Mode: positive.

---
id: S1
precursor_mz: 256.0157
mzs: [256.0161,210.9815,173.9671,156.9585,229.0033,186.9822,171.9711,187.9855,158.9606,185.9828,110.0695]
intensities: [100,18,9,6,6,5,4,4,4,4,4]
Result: Precursor loses HCN to 229.0033. Assigned ions: 229.0033 C8H7Cl2N4+, 186.9822 C7H5Cl2N2+. Composition C9H8Cl2N5+; not identified further. Eluted at 215 s.

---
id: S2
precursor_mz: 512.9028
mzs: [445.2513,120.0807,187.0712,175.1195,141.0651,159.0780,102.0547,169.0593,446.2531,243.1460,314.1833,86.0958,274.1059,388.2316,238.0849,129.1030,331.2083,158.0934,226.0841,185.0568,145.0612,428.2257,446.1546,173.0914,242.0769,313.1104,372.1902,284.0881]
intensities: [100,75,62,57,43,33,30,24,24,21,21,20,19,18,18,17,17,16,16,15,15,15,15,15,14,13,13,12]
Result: By mass alone: 173.0914 C7H13N2O3+, 145.0612 C5H9N2O3+, 120.0807 C8H10N+, 102.0547 C4H8NO2+, 86.0958 C5H12N+. Eluted at 225 s.

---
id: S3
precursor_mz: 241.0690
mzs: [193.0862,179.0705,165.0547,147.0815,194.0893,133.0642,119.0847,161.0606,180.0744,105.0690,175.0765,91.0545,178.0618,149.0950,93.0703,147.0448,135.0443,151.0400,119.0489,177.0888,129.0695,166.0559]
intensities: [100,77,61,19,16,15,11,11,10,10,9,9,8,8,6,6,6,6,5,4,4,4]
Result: By mass alone: 91.0545 C7H7+. Eluted at 235 s.

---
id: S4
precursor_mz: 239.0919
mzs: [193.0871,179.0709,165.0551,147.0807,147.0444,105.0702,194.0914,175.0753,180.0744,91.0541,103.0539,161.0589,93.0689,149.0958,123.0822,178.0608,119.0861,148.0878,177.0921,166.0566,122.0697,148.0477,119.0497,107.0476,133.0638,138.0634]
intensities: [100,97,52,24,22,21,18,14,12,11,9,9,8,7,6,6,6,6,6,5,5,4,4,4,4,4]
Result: Precursor loses C2H4O2 to 179.0709, CH2O2 + H2O to 175.0753. Fragments: 179.0709 C10H11O3+, 165.0551 C9H9O3+, 147.0807 C10H11O+, 147.0444 C9H7O2+. C12H15O5+; most likely C12H14O5 as [M+H]+. No structure assigned. Eluted at 237 s.
Ranked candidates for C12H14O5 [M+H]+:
22% 3-carboxy-4-methyl-5-propylene-2-furanpropanoic acid, CC=Cc1oc(CCC(=O)O)c(C(=O)O)c1C
5% 3,4-dimethyl-5-carboxyethyl-2-furanacrylic acid, Cc1c(C=CC(=O)O)oc(CCC(=O)O)c1C
73% not listed

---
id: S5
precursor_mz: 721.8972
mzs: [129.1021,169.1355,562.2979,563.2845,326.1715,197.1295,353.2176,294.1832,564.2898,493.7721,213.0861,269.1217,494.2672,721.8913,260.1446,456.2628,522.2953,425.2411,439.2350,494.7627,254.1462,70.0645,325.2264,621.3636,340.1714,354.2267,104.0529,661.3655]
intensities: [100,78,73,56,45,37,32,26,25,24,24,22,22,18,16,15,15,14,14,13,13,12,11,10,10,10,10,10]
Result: By mass alone: 129.1021 C6H13N2O+, 70.0645 C4H8N+. Eluted at 245 s.

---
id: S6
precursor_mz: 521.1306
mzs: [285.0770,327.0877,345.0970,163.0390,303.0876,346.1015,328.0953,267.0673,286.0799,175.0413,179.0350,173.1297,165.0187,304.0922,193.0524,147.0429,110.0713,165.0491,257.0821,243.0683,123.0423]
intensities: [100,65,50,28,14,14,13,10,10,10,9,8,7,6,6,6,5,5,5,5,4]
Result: Precursor loses C6H8O6 to 345.0970. Composition C24H25O13+; not identified further. Eluted at 254 s.

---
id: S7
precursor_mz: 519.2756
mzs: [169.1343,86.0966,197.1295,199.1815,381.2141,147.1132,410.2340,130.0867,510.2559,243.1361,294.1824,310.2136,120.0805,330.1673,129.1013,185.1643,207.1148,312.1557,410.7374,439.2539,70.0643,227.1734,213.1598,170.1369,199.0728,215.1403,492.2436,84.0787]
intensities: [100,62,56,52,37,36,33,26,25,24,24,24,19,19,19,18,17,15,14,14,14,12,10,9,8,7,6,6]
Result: By mass alone: 147.1132 C6H15N2O2+, 130.0867 C6H12NO2+, 120.0805 C8H10N+, 86.0966 C5H12N+. Eluted at 270 s.

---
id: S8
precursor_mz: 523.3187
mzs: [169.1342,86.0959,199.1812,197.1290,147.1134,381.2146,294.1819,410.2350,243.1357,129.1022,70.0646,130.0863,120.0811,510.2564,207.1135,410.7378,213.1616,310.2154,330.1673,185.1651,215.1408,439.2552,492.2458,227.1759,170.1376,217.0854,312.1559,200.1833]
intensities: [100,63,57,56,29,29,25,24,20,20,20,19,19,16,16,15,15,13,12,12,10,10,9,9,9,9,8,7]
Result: By mass alone: 130.0863 C6H12NO2+, 129.1022 C6H13N2O+, 120.0811 C8H10N+, 86.0959 C5H12N+, 70.0646 C4H8N+. Eluted at 271 s.

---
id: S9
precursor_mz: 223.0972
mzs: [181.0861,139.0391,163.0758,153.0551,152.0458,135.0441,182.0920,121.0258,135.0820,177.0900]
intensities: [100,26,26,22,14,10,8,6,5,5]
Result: Precursor loses C2H2O to 181.0861, C2H4O2 to 163.0758. Main product ions: 181.0861 C10H13O3+, 163.0758 C10H11O2+, 153.0551 C8H9O3+, 139.0391 C7H7O3+. Composition C12H15O4+; not identified further. Likely class: Fatty Acyls. Eluted at 315 s.
Ranked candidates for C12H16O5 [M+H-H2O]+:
30% CMPF, CCCc1oc(CCC(=O)O)c(C(=O)O)c1C
70% not listed

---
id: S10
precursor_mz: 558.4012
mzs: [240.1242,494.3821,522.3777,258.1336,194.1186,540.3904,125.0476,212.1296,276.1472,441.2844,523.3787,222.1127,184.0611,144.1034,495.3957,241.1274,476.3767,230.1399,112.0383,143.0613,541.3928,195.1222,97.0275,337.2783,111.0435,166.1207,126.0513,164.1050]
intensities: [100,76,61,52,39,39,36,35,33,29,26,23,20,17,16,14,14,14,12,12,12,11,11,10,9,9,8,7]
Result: Precursor loses 2 H2O to 522.3777, CH2O2 + H2O to 494.3821. Eluted at 459 s.

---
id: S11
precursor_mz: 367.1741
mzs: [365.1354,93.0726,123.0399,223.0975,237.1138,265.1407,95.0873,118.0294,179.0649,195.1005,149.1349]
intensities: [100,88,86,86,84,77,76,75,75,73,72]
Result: Best ion formula, uncertain: C17H28NaO7+. The call may need more than this one scan. Some main peaks are unassigned, so the spectrum may be mixed. Eluted at 652 s.

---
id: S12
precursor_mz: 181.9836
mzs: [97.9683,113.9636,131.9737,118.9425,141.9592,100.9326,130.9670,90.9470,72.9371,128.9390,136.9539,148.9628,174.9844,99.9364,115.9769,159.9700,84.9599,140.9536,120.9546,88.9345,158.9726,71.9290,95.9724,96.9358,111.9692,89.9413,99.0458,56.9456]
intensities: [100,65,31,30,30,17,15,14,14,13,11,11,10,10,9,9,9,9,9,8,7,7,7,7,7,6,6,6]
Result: Reads as inorganic or metal-containing ion. Eluted at 815 s.

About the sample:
Organism or sample type: Homo sapiens
Acquired on: maXis
Sample: extract: ethanol-water (9:1); method: C18 reverse phase, positive ESI, Bruker maXis Impact HD; clinical group: depression; material: blood plasma
Dataset: U19 - HNRC Plasma HIV and Depression - Updated Project - ReDU
Accession: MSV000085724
